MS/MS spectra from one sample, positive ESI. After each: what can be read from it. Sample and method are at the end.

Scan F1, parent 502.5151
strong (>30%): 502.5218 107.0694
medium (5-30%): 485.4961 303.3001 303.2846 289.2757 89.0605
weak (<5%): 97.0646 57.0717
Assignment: Best ion formula, uncertain: C31H68NO3+. Estimated probability 0.58. RT 8.4 min.
Chance of each structure for C31H64O3 [M+NH4]+: CCCCCCCCCCCCCCCCCCCCCCCCCCCOCCOCCO (in silico), p=0.11; CCCCCCCCCCCCCCOCCOCCOCCCCCCCCCCCCC (in silico), p=0.03; not listed, p=0.86

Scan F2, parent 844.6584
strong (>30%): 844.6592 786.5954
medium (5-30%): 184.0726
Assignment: Best ion formula, uncertain: C48H93NO8P+. The selected precursor is its M+2 isotope peak. RT 8.5 min.

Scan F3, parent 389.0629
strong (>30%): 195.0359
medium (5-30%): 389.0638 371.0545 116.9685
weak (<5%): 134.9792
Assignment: The ion at 195.0359 would be the monomer if this is a proton-bound dimer. Losses from the precursor: H2O to 371.0545. No formula scored well. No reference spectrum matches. RT 8.8 min.

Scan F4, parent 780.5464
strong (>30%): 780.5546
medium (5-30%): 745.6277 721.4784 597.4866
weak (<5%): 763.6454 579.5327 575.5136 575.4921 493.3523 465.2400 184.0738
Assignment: Losses from the precursor: C3H9N to 721.4784. A weak lead: PC 36:5, C44H78NO8P, [M+H]+. This scan alone may not settle the call. Estimated probability 0.53. RT 9.1 min.

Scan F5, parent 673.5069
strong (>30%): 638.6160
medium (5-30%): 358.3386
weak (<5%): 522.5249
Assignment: Reads as inorganic or metal-containing ion. This scan alone may not settle the call. Estimated probability 0.52. RT 9.3 min.

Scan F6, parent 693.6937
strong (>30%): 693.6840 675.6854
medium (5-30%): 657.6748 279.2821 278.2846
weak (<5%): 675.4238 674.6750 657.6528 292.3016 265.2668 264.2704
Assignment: Losses from the precursor: H2O to 675.6854. Tentative formulas, best first: C43H89N4O2+ (66% of fragment height). The first would be C43H88N4O2 as [M+H]+. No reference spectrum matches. RT 9.5 min.

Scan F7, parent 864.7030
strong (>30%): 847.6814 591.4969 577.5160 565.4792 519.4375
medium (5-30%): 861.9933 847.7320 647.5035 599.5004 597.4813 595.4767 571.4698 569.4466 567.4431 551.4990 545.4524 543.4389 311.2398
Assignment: Losses from the precursor: NH3 to 847.6814. The ion is C55H94NO6+. Class: Glycerolipids. Estimated probability 0.99. RT 9.6 min.

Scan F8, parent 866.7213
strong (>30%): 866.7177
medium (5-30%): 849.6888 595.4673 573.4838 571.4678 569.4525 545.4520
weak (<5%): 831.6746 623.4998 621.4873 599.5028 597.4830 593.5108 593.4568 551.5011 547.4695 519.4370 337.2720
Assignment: The ion is C55H96NO6+. This scan alone may not settle the call. RT 9.7 min.

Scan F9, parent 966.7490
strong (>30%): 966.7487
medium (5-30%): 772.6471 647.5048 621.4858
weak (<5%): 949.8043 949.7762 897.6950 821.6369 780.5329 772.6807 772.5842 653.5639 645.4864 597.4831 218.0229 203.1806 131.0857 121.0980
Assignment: Best ion formula, uncertain: C63H100NO6+. Class: Glycerolipids. Estimated probability 0.88. RT 9.8 min.

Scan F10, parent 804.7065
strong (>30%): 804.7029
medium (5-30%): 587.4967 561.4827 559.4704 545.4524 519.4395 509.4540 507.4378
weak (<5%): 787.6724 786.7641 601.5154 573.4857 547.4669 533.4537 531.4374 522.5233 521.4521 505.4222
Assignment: The ion is C50H94NO6+. This scan alone may not settle the call. RT 9.8 min.

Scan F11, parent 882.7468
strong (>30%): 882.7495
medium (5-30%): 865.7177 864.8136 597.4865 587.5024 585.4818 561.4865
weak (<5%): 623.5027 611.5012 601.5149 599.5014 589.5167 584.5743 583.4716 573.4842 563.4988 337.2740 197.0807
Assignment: The ion is C56H100NO6+. Class: Glycerolipids. Estimated probability 0.93. RT 10.0 min.

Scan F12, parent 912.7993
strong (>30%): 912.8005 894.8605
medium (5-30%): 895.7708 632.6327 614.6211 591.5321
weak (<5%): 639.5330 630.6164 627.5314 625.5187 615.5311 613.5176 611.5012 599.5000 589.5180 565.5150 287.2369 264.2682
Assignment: The ion is C58H106NO6+. Class: Glycerolipids. Estimated probability 0.99. RT 10.6 min.

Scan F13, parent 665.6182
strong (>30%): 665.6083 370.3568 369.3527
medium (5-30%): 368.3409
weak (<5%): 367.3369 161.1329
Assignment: The ion is C46H81O2+. RT 10.6 min.

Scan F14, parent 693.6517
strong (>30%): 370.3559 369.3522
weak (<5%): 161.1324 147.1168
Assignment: Best ion formula, uncertain: C48H85O2+. RT 10.8 min.

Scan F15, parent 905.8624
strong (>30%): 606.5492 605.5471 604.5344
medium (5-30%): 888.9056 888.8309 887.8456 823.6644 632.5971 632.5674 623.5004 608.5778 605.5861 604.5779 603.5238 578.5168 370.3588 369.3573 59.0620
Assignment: Best ion formula, uncertain: C57H113N2O5+. Another ion of the same compound would help confirm this. Estimated probability 0.88. RT 11.3 min.

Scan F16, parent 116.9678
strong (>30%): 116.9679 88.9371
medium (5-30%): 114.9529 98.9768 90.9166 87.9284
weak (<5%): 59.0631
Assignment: Reads as inorganic or metal-containing ion. Estimated probability 0.80. RT 11.5 min.

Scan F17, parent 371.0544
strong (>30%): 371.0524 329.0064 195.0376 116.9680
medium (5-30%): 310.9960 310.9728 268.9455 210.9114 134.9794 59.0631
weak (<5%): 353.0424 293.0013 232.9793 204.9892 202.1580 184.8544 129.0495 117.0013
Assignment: Reads as metal adduct ion. Estimated probability 0.78. RT 11.5 min.

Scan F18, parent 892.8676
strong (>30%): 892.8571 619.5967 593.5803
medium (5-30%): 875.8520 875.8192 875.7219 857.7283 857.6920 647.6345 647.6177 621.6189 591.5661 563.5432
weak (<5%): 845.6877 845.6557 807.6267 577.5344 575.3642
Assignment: The ion is C57H114NO5+. This scan alone may not settle the call. RT 11.5 min.

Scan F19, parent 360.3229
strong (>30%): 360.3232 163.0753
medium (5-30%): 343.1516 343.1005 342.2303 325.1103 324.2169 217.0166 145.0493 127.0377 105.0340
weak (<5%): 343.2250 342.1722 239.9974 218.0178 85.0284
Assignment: The ion is C22H43NNaO+. Another ion of the same compound would help confirm this. RT 12.6 min.

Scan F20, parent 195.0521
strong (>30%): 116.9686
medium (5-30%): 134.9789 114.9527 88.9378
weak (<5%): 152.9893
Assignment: Reads as inorganic or metal-containing ion. Estimated probability 0.80. RT 13.7 min.

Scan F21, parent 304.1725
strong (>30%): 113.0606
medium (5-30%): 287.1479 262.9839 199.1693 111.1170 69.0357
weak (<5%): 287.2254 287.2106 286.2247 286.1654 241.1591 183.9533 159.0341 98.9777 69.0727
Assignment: Losses from the precursor: NH3 to 287.1479. [M+NH4]+ of C14H22O6; a weak lead is C=C(C)C(=O)OCCOCCOCCOC(=O)C(=C)C or something close to it. Class: Carboxylic acids and derivatives. Estimated probability 0.52. RT 14.1 min.
Chance of each structure for C14H22O6 [M+NH4]+: C=C(C)C(=O)OCCOCCOCCOC(=O)C(=C)C, p=0.46; not listed, p=0.54

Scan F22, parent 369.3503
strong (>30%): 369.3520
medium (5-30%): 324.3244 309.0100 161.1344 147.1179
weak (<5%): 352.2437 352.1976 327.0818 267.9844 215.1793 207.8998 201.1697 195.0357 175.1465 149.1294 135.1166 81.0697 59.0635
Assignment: Best ion formula, uncertain: C27H45+. The call may need more than this one scan. RT 14.6 min.

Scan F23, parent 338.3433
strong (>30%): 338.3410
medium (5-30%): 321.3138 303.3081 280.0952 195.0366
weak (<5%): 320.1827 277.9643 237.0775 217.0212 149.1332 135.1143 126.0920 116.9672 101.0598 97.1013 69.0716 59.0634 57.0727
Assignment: Losses from the precursor: H2O + NH3 to 303.3081. Likely the lipid FA 22:1 amide (C22H43NO, [M+H]+). RT 15.1 min.

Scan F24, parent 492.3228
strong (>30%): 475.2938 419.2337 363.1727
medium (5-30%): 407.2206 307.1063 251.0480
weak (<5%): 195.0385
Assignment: Likely formula C28H43O4P ([M+NH4]+, ion C28H47NO4P+). Class: Organic phosphoric acids and derivatives. Estimated probability 0.94. RT 17.6 min.
Chance of each structure for C28H43O4P [M+NH4]+: bis(2,4-ditert-butylphenyl) hydrogen phosphate, CC(C)(C)c1ccc(OP(=O)(O)Oc2ccc(C(C)(C)C)cc2C(C)(C)C)c(C(C)(C)C)c1, p=0.43; not listed, p=0.57

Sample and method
Source: Homo sapiens
Run details: material: serum; time: baseline; treatment: before aromatase inhibitor therapy; clinical group: stopped therapy within 6 months due to arthralgia; method: positive mode
Title: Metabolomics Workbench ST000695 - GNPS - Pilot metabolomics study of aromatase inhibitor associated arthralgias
Keywords: Metabolomics Workbench, ST000695, MS analysis
Repository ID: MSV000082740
